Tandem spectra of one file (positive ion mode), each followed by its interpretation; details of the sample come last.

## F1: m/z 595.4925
(67.0545 37) <C5H7+>;(69.0702 39) <C5H9+>;(81.0701 57) <C6H9+>;(83.0858 40) <C6H11+>;(95.0856 71) <C7H11+>;(97.1013 35) <C7H13+>;(109.1012 44) <C8H13+>;(316.1998 56);(447.3842 35) <C29H51O3+>;(534.2573 100);(559.4702 47) <C36H63O4+ loss of 2 H2O>;(577.4819 92) <C36H65O5+ loss of H2O>;(578.4844 32)
Call: Ion formula probably C36H67O6+. (p = 0.55). Collision energy 28.

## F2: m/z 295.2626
(69.0702 38) <C5H9+>;(81.0701 34) <C6H9+>;(83.0857 36) <C6H11+>;(95.0856 34) <C7H11+>;(97.1012 34) <C7H13+>;(109.1012 26) <C8H13+>;(111.1168 19) <C8H15+>;(121.1011 20) <C9H13+>;(133.1009 19) <C10H13+>;(149.1322 17) <C11H17+>;(245.2256 76) <C18H29+ loss of CH6O2>;(263.2363 100) <C18H31O+ loss of CH4O>;(264.2396 19);(295.2622 38) <C19H35O2+ (precursor)>
Call: Tentatively the lipid FA 18:1;O methyl ester (C19H36O3, [M+H-H2O]+). (p = 0.65). Collision energy 28.

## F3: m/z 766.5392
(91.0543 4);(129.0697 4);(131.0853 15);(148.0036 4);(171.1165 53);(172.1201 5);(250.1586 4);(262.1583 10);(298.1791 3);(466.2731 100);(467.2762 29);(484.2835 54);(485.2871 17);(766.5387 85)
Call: Fragments with one fitting formula: 171.1165 C13H15+, 131.0853 C10H11+. Collision energy 28.

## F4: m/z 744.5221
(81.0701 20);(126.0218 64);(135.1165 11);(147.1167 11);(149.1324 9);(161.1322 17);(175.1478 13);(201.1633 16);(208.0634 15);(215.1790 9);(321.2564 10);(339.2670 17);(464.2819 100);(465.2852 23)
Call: Fragments with one fitting formula: 161.1322 C12H17+, 149.1324 C11H17+, 147.1167 C11H15+, 135.1165 C10H15+, 81.0701 C6H9+. Collision energy 28.

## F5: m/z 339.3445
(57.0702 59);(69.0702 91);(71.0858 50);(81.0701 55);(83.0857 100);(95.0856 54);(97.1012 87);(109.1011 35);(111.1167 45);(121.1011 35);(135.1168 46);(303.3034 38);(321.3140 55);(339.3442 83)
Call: Tentatively the lipid FA 22:1 amide (C22H43NO, [M+H]+). What was isolated is the M+1 isotope of that ion. (p = 0.54). Collision energy 28.

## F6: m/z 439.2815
(81.0701 19) <C6H9+>;(95.0856 32) <C7H11+>;(107.0855 15) <C8H11+>;(109.1011 23) <C8H13+>;(121.1010 19) <C9H13+>;(133.1010 14) <C10H13+>;(135.1165 15) <C10H15+>;(149.1322 15) <C11H17+>;(189.1633 18) <C14H21+>;(191.1791 62) <C14H23+>;(203.1790 58) <C15H23+>;(205.1948 15) <C15H25+>;(249.1843 15);(439.2811 100) <C23H44KO5+ (precursor)>
Call: Tentatively (1-ethoxy-3-octanoyloxypropan-2-yl) decanoate, CCCCCCCCCC(=O)OC(COCC)COC(=O)CCCCCCC or a related isomer (C23H44O5, [M+K]+). This ion alone may not settle the call. (p = 0.51). Collision energy 28.

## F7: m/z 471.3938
(160.0754 100) <C10H10NO+>;(161.0788 9);(177.1018 10) <C10H13N2O+>;(454.3679 4);(471.3934 28) <C30H51N2O2+ (precursor)>
Call: Tentatively N-arachinoyl-5-hydroxytryptamide, CCCCCCCCCCCCCCCCCCCC(=O)NCCc1c[nH]c2ccc(O)cc12 or a related isomer (C30H50N2O2, [M+H]+). (p = 0.57). Collision energy 28.
Ranked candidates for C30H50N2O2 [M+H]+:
- N-arachinoyl-5-hydroxytryptamide, CCCCCCCCCCCCCCCCCCCC(=O)NCCc1c[nH]c2ccc(O)cc12, p=0.57
- other, p=0.43

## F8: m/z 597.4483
(81.0702 15) <C6H9+>;(95.0855 14) <C7H11+>;(578.4834 18);(597.4471 100) <C36H62NaO5+ (precursor)>
Call: Ion formula probably C36H62NaO5+. This ion alone may not settle the call. (p = 0.84). Collision energy 28.

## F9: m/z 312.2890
(56.0499 11) <C3H6N+>;(57.0703 17) <C4H9+>;(71.0859 17) <C5H11+>;(312.2890 100) <C19H38NO2+ (precursor)>
Call: C19H38NO2+; most likely C19H37NO2 as [M+H]+. No structure assigned. (p = 0.73). Collision energy 28.

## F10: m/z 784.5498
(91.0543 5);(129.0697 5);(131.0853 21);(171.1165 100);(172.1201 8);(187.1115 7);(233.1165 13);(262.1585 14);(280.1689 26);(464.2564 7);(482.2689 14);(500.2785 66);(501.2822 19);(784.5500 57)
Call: Fragments with one fitting formula: 171.1165 C13H15+, 131.0853 C10H11+. Collision energy 28.

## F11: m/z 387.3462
(57.0702 60) <C4H9+>;(71.0858 49) <C5H11+>;(85.1014 52) <C6H13+>;(95.0856 57) <C7H11+>;(369.3354 100) <C23H45O3+ loss of H2O>
Call: Tentatively the lipid MG 20:0 (C23H46O4, [M+H]+). (p = 0.67). Collision energy 28.

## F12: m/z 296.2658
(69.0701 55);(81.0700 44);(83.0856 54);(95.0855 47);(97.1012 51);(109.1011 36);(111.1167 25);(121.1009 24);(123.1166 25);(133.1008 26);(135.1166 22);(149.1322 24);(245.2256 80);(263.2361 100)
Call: Tentatively the lipid FA 18:1;O methyl ester (C19H36O3, [M+H-H2O]+). What was isolated is the M+1 isotope of that ion. (p = 0.56). Collision energy 28.

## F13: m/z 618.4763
(81.0701 13) <C6H9+>;(95.0856 15) <C7H11+>;(109.1011 13) <C8H13+>;(124.0061 24) <C2H6NO3S+>;(252.2681 12) <C17H34N+>;(253.2155 30) <C16H29O2+>;(267.2311 36) <C17H31O2+>;(334.2401 100) <C17H36NO3S+>;(335.2431 16);(348.2557 48) <C18H38NO3S+>;(352.2511 14) <C17H38NO4S+>;(600.4641 54) <C34H66NO5S+ loss of H2O>;(601.4664 19);(618.4745 53) <C34H68NO6S+ (precursor)>
Call: C34H68NO6S+; most likely C34H67NO6S as [M+H]+. No structure assigned. (p = 0.89). Collision energy 28.
Ranked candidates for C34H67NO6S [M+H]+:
- CC(C)CCCCCCCCCCCC(=O)CC(=O)NC(CS(=O)(=O)O)C(O)CCCCCCCCCCCC(C)C (in silico), p=0.10
- other, p=0.90

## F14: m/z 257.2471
(57.0703 24) <C4H9+>;(69.0702 11) <C5H9+>;(71.0859 13) <C5H11+>;(103.0754 17) <C5H11O2+>;(122.9244 20);(140.0678 33);(257.2469 100) <C16H33O2+ (precursor)>
Call: C16H33O2+; most likely C16H32O2 as [M+H]+. No structure assigned. Class: Fatty Acyls. (p = 0.95). Collision energy 28.
Ranked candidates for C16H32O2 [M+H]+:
- Methyl pentadecanoate, CCCCCCCCCCCCCCC(=O)OC, p=0.42
- Butyl laurate, CCCCCCCCCCCC(=O)OCCCC, p=0.09
- Palmitic acid, CCCCCCCCCCCCCCCC(=O)O, p=0.06
- other, p=0.43

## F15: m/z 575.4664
(67.0546 36) <C5H7+>;(69.0702 31) <C5H9+>;(81.0701 54) <C6H9+>;(83.0857 32) <C6H11+>;(95.0856 60) <C7H11+>;(97.1012 42) <C7H13+>;(107.0855 25) <C8H11+>;(109.1011 36) <C8H13+>;(121.1010 26) <C9H13+>;(125.0960 27) <C8H13O+>;(279.2309 29) <C18H31O2+>;(557.4551 70) <C36H61O4+ loss of H2O>;(558.4583 26);(575.4658 100) <C36H63O5+ (precursor)>
Call: Ion formula probably C36H63O5+. (p = 0.86). Collision energy 28.

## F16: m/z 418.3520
(57.0703 42) <C4H9+>;(95.0857 18) <C7H11+>;(109.1013 20) <C8H13+>;(127.1116 25) <C8H15O+>;(163.1115 48) <C11H15O+>;(201.1480 100) <C11H21O3+>;(257.2104 94) <C15H29O3+>;(273.2208 39);(383.3150 55) <C23H43O4+ loss of H2O + NH3>;(399.3615 38)
Call: C23H48NO5+; most likely C23H44O5 as [M+NH4]+. No structure assigned. Class: Glycerolipids. (p = 0.93). Collision energy 28.

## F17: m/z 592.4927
(81.0701 60) <C6H9+>;(84.0809 100) <C5H10N+>
Call: Ion formula probably C36H66NO5+. This ion alone may not settle the call. (p = 0.79). Collision energy 28.

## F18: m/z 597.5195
(70.0654 39) <C4H8N+>;(115.0865 100) <C5H11N2O+>;(116.0706 11) <C5H10NO2+>;(333.2885 6);(351.2998 9) <C21H39N2O2+>;(352.2817 5);(369.3102 5) <C21H41N2O3+>;(597.5198 53) <C35H69N2O5+ (precursor)>
Call: Tentatively 5-amino-2-(9-undecanoyloxynonadecanoylamino)pentanoic acid, CCCCCCCCCCC(=O)OC(CCCCCCCCCC)CCCCCCCC(=O)NC(CCCN)C(=O)O or a related isomer (C35H68N2O5, [M+H]+). (p = 0.53). Collision energy 28.

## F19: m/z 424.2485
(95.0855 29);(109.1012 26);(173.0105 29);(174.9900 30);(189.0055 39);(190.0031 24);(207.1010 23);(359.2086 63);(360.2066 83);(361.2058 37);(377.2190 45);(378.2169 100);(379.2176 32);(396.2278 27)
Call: Fragments with one fitting formula: 109.1012 C8H13+, 95.0855 C7H11+. Collision energy 28.

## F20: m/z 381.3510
(69.0702 20) <C5H9+>;(81.0701 21) <C6H9+>;(83.0857 17) <C6H11+>;(95.0856 29) <C7H11+>;(97.1012 16) <C7H13+>;(109.1011 21) <C8H13+>;(121.1012 17) <C9H13+>;(135.1166 15) <C10H15+>;(159.1166 14) <C12H15+>;(173.1324 11) <C13H17+>;(340.1805 16);(358.1902 21);(376.2014 15);(381.3507 100) <C28H45+ (precursor)>
Call: Ion formula C28H45+; adduct and structure open. (p = 0.99). Collision energy 28.
Ranked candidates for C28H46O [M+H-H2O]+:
- 24-Methylenecholesterol, C=C(CCC(C)C1CCC2C3CC=C4CC(O)CCC4(C)C3CCC12C)C(C)C, p=0.12
- other, p=0.88

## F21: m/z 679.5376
(60.0448 5) <C2H6NO+>;(67.0545 5) <C5H7+>;(81.0701 7) <C6H9+>;(83.0856 4) <C6H11+>;(95.0856 6) <C7H11+>;(266.2832 5) <C18H36N+>;(294.2786 6) <C19H36NO+>;(308.2938 9) <C20H38NO+>;(312.2890 13) <C19H38NO2+>;(326.3045 16) <C20H40NO2+>;(520.5074 9) <C34H66NO2+>;(538.5182 100) <C34H68NO3+>;(539.5214 34);(679.5367 6) <C36H76N2O7P+ (precursor)>
Call: Tentatively the lipid PE-Cer 34:0;O3 (C36H75N2O7P, [M+H]+). (p = 0.60). Collision energy 28.

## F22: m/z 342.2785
(83.0859 3);(146.0599 100) <C9H8NO+>;(147.0633 8);(323.2729 4);(342.2784 91) <C23H36NO+ (precursor)>
Call: C23H36NO+; most likely C23H35NO as [M+H]+. No structure assigned. (p = 0.71). Collision energy 28.
Ranked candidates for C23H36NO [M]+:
- 2-tetradecylisoquinolin-2-ium-5-ol, CCCCCCCCCCCCCC[n+]1ccc2c(O)cccc2c1, p=0.12
- 1-tetradecylquinolin-1-ium-6-ol, CCCCCCCCCCCCCC[n+]1cccc2cc(O)ccc21, p=0.06
- other, p=0.82

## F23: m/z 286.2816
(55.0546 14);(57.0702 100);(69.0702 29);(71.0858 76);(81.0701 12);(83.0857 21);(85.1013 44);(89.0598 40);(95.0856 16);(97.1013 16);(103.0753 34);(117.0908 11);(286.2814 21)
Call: Fragments with one fitting formula: 85.1013 C6H13+, 83.0857 C6H11+, 81.0701 C6H9+, 71.0858 C5H11+, 69.0702 C5H9+, 57.0702 C4H9+, 55.0546 C4H7+. Collision energy 28.

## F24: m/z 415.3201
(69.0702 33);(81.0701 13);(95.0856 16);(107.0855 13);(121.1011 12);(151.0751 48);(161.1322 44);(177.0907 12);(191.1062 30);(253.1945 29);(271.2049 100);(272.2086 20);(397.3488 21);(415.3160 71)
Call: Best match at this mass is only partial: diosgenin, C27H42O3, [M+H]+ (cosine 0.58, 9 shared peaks). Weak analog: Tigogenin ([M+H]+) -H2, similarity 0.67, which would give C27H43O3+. Tentative formulas, best first: C27H43O3+ (score 0.80, explains 87%). Assuming C27H43O3+: main product ions: 271.2049 C19H27O+, 253.1945 C19H25+, 191.1062 C12H15O2+, 177.0907 C11H13O2+, 161.1322 C12H17+, 151.0751 C9H11O2+, 121.1011 C9H13+, 107.0855 C8H11+, 95.0856 C7H11+, 81.0701 C6H9+, 69.0702 C5H9+. Collision energy 28.

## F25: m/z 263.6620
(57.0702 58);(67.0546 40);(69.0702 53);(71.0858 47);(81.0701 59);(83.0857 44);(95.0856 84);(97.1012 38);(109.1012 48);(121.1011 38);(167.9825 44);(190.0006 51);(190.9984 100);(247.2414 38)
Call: Fragments with one fitting formula: 57.0702 C4H9+. Collision energy 28.

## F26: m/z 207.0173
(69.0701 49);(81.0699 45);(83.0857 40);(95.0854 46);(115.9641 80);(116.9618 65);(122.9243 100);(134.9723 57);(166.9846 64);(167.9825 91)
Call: Reads as inorganic or metal-containing ion. (p = 0.65). Collision energy 28.

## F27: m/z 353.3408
(57.0702 84) <C4H9+>;(69.0702 100) <C5H9+>;(71.0858 100) <C5H11+>;(81.0701 91) <C6H9+>;(83.0857 99) <C6H11+>;(95.0856 88) <C7H11+>;(97.1012 92) <C7H13+>;(109.1011 56) <C8H13+>;(121.1010 69) <C9H13+>;(135.1166 86) <C10H15+>;(149.1322 55) <C11H17+>;(303.3037 64) <C22H39+ loss of CH6O2>;(321.3141 92) <C22H41O+ loss of CH4O>;(353.3425 57) <C23H45O2+ (precursor)>
Call: C23H45O2+; most likely C23H44O2 as [M+H]+. No structure assigned. (p = 0.81). Collision energy 28.

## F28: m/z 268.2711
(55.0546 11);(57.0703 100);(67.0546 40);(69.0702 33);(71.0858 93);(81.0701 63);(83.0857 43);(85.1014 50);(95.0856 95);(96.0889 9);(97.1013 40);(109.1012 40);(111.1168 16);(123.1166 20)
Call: Ion formula C18H35O+; adduct and structure open. What was isolated is the M+1 isotope of that ion. (p = 0.98). Collision energy 28.

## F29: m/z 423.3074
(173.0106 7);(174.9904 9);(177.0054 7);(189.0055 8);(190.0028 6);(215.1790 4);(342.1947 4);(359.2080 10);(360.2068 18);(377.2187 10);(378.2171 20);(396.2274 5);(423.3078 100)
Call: Ion formula C23H44NaO5+; adduct and structure open. This ion alone may not settle the call. Collision energy 28.
